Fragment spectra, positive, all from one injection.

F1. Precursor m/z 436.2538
245.1379 (100, C12H21O5+), 231.1224 (84, C11H19O5+), 227.1276 (80, C12H19O4+), 213.1121 (69, C11H17O4+), 189.1122 (60, C9H17O4+), 401.2168 (53, C20H33O8+ (loss of H2O + NH3)), 175.0964 (53, C8H15O4+), 125.0961 (51, C8H13O+), 83.0856 (45, C6H11+), 111.0804 (31, C7H11O+)
Result: Tentative composition C20H38NO9+. Eluted at 3.6 min.

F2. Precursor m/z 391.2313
149.0233 (100, C8H5O3+), 83.0856 (41, C6H11+), 373.2224 (32, C19H33O7+ (loss of H2O)), 125.0961 (31, C8H13O+), 245.1378 (25, C12H21O5+), 111.0804 (23, C7H11O+), 97.1011 (22, C7H13+), 175.0965 (21, C8H15O4+), 189.1122 (19, C9H17O4+), 71.0857 (18, C5H11+)
Result: Tentative composition C19H35O8+. Eluted at 3.5 min.

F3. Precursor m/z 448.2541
227.1276 (100, C12H19O4+), 123.0804 (46, C8H11O+), 245.1378 (40, C12H21O5+), 413.2157 (39, C21H33O8+ (loss of H2O + NH3)), 125.0961 (36, C8H13O+), 189.1121 (34, C9H17O4+), 243.1224 (30, C12H19O5+), 97.1012 (19, C7H13+), 228.1308 (15), 187.0965 (15, C9H15O4+)
Result: Tentative composition C21H38NO9+. Eluted at 3.6 min.

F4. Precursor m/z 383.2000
99.0440 (100, C5H7O2+), 383.2036 (92, precursor), 198.1028 (61), 123.0806 (53, C8H11O+), 200.1185 (46), 183.1043 (40), 95.0854 (36, C7H11+), 214.0975 (32), 81.0700 (28, C6H9+), 125.0966 (26, C8H13O+)
Result: Tentative composition C18H32NaO7+. The call may need more than this one scan. Confidence 0.52. Eluted at 3.5 min.
Possible structures for C18H32O7 [M+Na]+ (probability): Tributyl citrate, CCCCOC(=O)CC(O)(CC(=O)OCCCC)C(=O)OCCCC: 36%; none of these: 64%

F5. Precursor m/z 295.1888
209.1173 (100, C12H17O3+ (loss of C5H10O)), 125.0599 (29, C7H9O2+), 127.1118 (22, C8H15O+), 95.0855 (20, C7H11+), 232.9274 (19), 191.1092 (18), 121.1012 (17, C9H13+), 133.0647 (16, C9H9O+), 295.1931 (15, precursor), 210.1206 (15)
Result: C17H27O4+; most likely C17H26O4 as [M+H]+. No structure assigned. Confidence 0.87. Eluted at 3.5 min.

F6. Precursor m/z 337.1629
337.1654 (100, precursor), 99.0440 (47, C5H7O2+), 95.0855 (47, C7H11+), 81.0706 (36, C6H9+), 107.0864 (32, C8H11+), 321.1727 (31), 303.1640 (30), 99.0812 (28, C6H11O+), 153.0924 (27, C9H13O2+), 123.0817 (26, C8H11O+)
Result: Tentative composition C16H26NaO6+. The call may need more than this one scan. Confidence 0.53. Eluted at 3.6 min.

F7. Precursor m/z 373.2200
83.0856 (100, C6H11+), 175.0964 (55, C8H15O4+), 125.0962 (51, C8H13O+), 97.1011 (49, C7H13+), 111.0805 (48, C7H11O+), 55.0546 (42, C4H7+), 107.0855 (26, C8H11+), 189.1125 (20, C9H17O4+), 157.0877 (19), 69.0701 (18, C5H9+)
Result: Tentative composition C19H33O7+. Confidence 0.88. Eluted at 3.5 min.

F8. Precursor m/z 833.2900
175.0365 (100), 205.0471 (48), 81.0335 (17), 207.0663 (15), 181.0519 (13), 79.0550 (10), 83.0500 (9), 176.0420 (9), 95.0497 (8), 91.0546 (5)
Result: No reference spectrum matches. Formula: undetermined. Small ions: 91.0546 C7H7+, 83.0500 C5H7O+, 79.0550 C6H7+. Eluted at 3.6 min.

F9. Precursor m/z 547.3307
299.1743 (100, C18H23N2O2+), 300.1785 (28), 547.3313 (13, precursor), 422.2435 (7, C25H32N3O3+), 423.2505 (6, C27H35O4+), 301.1843 (3)
Result: C32H43N4O4+; most likely C32H42N4O4 as [M+H]+. No structure assigned. A better scan would help confirm this. Confidence 0.75. Eluted at 3.5 min.

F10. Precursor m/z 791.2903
167.0701 (100, C9H11O3+), 353.1017 (42, C20H17O6+), 181.0497 (41, C9H9O4+), 81.0343 (37, C5H5O+), 367.1240 (29, C14H23O11+), 335.0961 (28, C13H19O10+), 151.0774 (26), 137.0614 (24), 149.0613 (23), 79.0551 (21, C6H7+)
Result: Composition C42H47O15+; not identified further. A better scan would help confirm this. Confidence 0.90. Eluted at 3.6 min.

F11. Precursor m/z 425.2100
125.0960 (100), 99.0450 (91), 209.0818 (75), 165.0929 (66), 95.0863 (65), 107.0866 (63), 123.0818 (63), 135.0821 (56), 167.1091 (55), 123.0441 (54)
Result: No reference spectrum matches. Formula: undetermined. Small ions: 123.0818 C8H11O+, 107.0866 C8H11+, 99.0450 C5H7O2+, 95.0863 C7H11+. Eluted at 3.5 min.

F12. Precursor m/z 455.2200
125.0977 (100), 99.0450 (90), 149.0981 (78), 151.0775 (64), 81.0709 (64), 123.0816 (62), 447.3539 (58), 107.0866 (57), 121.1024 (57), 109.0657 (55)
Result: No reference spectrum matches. Formula: undetermined. Small ions: 123.0816 C8H11O+, 121.1024 C9H13+, 109.0657 C7H9O+, 107.0866 C8H11+, 99.0450 C5H7O2+, 81.0709 C6H9+. Eluted at 3.6 min.

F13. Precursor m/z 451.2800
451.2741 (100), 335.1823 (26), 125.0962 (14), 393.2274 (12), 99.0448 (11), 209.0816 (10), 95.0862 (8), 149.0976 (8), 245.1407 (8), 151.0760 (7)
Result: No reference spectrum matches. Formula candidates: C24H39N2O6+ (score 0.22, explains 95%). Small ions: 95.0862 C7H11+. Eluted at 3.6 min.

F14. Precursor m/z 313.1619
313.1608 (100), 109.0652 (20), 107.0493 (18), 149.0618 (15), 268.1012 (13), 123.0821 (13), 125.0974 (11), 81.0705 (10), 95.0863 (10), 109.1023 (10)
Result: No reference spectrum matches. Formula: undetermined. Small ions: 125.0974 C8H13O+, 109.1023 C8H13+, 95.0863 C7H11+, 81.0705 C6H9+. Eluted at 3.6 min.

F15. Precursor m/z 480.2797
245.1379 (100, C12H21O5+), 227.1276 (82, C12H19O4+), 275.1481 (73, C13H23O6+), 173.1172 (72, C9H17O3+), 189.1122 (63, C9H17O4+), 125.0962 (55, C8H13O+), 109.1012 (44, C8H13+), 445.2435 (44, C22H37O9+ (loss of H2O + NH3)), 97.1011 (29, C7H13+), 155.1065 (28, C9H15O2+)
Result: Tentative composition C22H42NO10+. Eluted at 3.6 min.

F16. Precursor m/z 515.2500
515.2466 (100, precursor), 453.2464 (30, C22H38NaO8+ (loss of CH2O3)), 142.0263 (19), 125.0975 (16), 99.0450 (15, C5H7O2+), 107.0864 (14, C8H11+), 89.0605 (12, C4H9O2+), 123.0817 (12, C8H11O+), 149.0985 (12), 93.0704 (10, C7H9+)
Result: C23H40NaO11+; most likely C23H40O11 as [M+Na]+. No structure assigned. Another ion of the same compound would help confirm this. Confidence 0.76. Eluted at 3.5 min.

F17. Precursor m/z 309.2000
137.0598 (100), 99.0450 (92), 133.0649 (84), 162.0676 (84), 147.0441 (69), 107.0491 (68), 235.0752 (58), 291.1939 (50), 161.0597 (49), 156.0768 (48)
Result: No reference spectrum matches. Formula: undetermined. Small ions: 99.0450 C5H7O2+. Eluted at 3.5 min.

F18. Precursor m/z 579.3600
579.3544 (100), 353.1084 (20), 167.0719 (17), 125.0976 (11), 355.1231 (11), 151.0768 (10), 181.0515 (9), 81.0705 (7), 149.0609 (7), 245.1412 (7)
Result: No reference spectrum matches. Formula: undetermined. Small ions: 81.0705 C6H9+. Eluted at 3.6 min.

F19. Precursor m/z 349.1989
349.1984 (100, precursor), 99.0438 (8, C5H7O2+), 125.0962 (6, C8H13O+), 183.1016 (6, C10H15O3+), 333.2107 (5), 167.1089 (4), 149.0978 (4), 109.0658 (4, C7H9O+), 189.1298 (4), 135.0820 (4)
Result: Tentative composition C20H29O5+. Another ion of the same compound would help confirm this. Confidence 0.71. Eluted at 3.6 min.

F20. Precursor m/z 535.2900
125.0965 (100, C8H13O+), 137.0615 (95), 227.1315 (73), 245.1420 (60), 135.0816 (39, C9H11O+), 189.1141 (36), 123.0815 (35, C8H11O+), 143.1080 (34, C8H15O2+), 107.0863 (33, C8H11+), 163.1137 (31)
Result: Tentative composition C29H43O9+. Confidence 0.57. Eluted at 3.6 min.

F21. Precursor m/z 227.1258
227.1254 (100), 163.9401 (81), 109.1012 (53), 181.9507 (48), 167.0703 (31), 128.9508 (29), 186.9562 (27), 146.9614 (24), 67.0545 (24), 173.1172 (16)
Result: Composition C12H19O4+; not identified further. A better scan would help confirm this. Some main peaks are unassigned, so the spectrum may be mixed. Eluted at 3.5 min.

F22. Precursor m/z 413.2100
413.2147 (100, precursor), 211.0974 (12, C11H15O4+), 197.0816 (10, C10H13O4+), 125.0976 (10), 83.0855 (7, C6H11+), 99.0440 (6, C5H7O2+), 107.0854 (6, C8H11+), 111.0803 (5, C7H11O+), 189.1146 (5), 97.1021 (5, C7H13+)
Result: C19H34NaO8+; most likely C19H34O8 as [M+Na]+. No structure assigned. A better scan would help confirm this. Confidence 0.75. Eluted at 3.5 min.

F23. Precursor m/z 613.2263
191.0702 (100, C11H11O3+), 181.0495 (69, C9H9O4+), 180.1017 (63), 167.0702 (39, C9H11O3+), 151.0389 (27, C8H7O3+), 263.0904 (14, C14H15O5+), 192.0739 (14), 181.1050 (12), 182.0529 (10), 163.0751 (9, C10H11O2+)
Result: C32H37O12+; most likely C32H36O12 as [M+H]+. No structure assigned. Likely class: Furanoid lignans. Confidence 0.90. Eluted at 3.6 min.

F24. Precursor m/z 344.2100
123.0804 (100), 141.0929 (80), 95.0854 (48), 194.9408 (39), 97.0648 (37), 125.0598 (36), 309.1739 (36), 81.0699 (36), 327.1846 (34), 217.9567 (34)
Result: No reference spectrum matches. Formula: undetermined. Neutral losses: NH3 to 327.1846, H2O + NH3 to 309.1739. Small ions: 95.0854 C7H11+, 81.0699 C6H9+. Eluted at 3.5 min.

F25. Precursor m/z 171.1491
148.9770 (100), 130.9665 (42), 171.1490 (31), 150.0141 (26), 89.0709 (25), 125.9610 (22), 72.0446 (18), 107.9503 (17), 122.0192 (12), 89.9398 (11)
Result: Tentative composition C9H19N2O+. Some main peaks are unassigned, so the spectrum may be mixed. Eluted at 3.5 min.

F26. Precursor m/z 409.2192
409.2187 (100, precursor), 257.0438 (72), 99.0440 (42, C5H7O2+), 95.0856 (39, C7H11+), 125.0962 (36, C8H13O+), 123.0819 (29), 109.0658 (28, C7H9O+), 81.0707 (27, C6H9+), 121.1024 (25, C9H13+), 107.0866 (24, C8H11+)
Result: Tentative composition C20H34NaO7+. The call may need more than this one scan. Confidence 0.52. Eluted at 3.6 min.

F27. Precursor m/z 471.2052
309.1473 (100, C20H21O3+), 310.1507 (27), 137.0599 (24, C8H9O2+), 133.0666 (18), 161.0595 (15, C10H9O2+), 162.0673 (14), 107.0491 (14, C7H7O+), 151.0753 (11, C9H11O2+), 235.0750 (9, C16H11O2+), 229.0863 (9, C14H13O3+)
Result: Tentative composition C26H31O8+. Confidence 0.75. Eluted at 3.5 min.

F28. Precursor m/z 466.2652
227.1276 (100, C12H19O4+), 431.2278 (73, C21H35O9+ (loss of H2O + NH3)), 189.1118 (48, C9H17O4+), 95.0854 (47, C7H11+), 125.0961 (47, C8H13O+), 245.1377 (43, C12H21O5+), 159.1014 (37, C8H15O3+), 213.1120 (29, C11H17O4+), 261.1324 (28, C12H21O6+), 97.1011 (24, C7H13+)
Result: Tentative composition C21H40NO10+. Eluted at 3.5 min.

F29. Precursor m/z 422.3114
269.1740 (100), 229.1431 (54, C12H21O4+), 81.0699 (30, C6H9+), 149.1326 (28, C11H17+), 159.1167 (27, C12H15+), 177.1273 (26, C12H17O+), 67.0545 (25, C5H7+), 93.0698 (24, C7H9+), 351.2526 (22, C21H35O4+ (loss of H9NO3)), 270.1774 (21)
Result: Composition C21H44NO7+; not identified further. Confidence 0.97. Eluted at 3.5 min.

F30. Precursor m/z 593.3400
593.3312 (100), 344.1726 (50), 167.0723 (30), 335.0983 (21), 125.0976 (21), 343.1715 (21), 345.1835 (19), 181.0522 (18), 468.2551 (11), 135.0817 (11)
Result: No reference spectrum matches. Formula: undetermined. Eluted at 3.6 min.

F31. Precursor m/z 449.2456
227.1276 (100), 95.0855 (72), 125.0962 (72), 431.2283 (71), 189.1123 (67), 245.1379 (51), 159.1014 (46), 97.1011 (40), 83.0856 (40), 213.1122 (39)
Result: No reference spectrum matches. Formula candidates: C24H37N2O4S+ (score 0.11, explains 86%). Small ions: 97.1011 C7H13+, 95.0855 C7H11+, 83.0856 C6H11+. Eluted at 3.5 min.

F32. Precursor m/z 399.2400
399.2393 (100, precursor), 99.0440 (63, C5H7O2+), 167.0702 (32, C9H11O3+), 330.1090 (29), 183.1012 (29, C10H15O3+), 71.0494 (22, C4H7O+), 95.0863 (20, C7H11+), 125.0960 (20, C8H13O+), 165.0907 (20, C10H13O2+), 217.0855 (20, C13H13O3+)
Result: Tentative composition C21H35O7+. A better scan would help confirm this. Confidence 0.69. Eluted at 3.5 min.

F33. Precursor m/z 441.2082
441.2082 (100, precursor), 211.0940 (12, C9H16NaO4+), 197.0786 (12, C8H14NaO4+), 267.1197 (11, C12H20NaO5+), 59.0495 (9, C3H7O+), 253.1040 (7, C11H18NaO5+), 125.0962 (4, C8H13O+), 189.1121 (4, C9H17O4+), 245.1376 (3), 117.0909 (3, C6H13O2+)
Result: Tentative composition C20H34NaO9+. Eluted at 3.6 min.

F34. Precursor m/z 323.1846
323.1875 (100, precursor), 281.1172 (59), 107.0502 (26, C7H7O+), 137.0615 (25), 95.0864 (25, C7H11+), 123.0817 (25, C8H11O+), 81.0708 (23, C6H9+), 99.0811 (21, C6H11O+), 107.0867 (20, C8H11+), 99.0449 (20, C5H7O2+)
Result: Tentative composition C18H27O5+. A better scan would help confirm this. Confidence 0.74. Eluted at 3.6 min.

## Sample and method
Species: Homo sapiens
Acquired on: Q Exactive
Preparation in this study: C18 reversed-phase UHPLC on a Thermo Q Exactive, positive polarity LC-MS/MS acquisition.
Material: feces
Method: C18 RP-UHPLC, positive mode, Q Exactive
Study: ONR HumanStudy
Tags: Sleep
Accession: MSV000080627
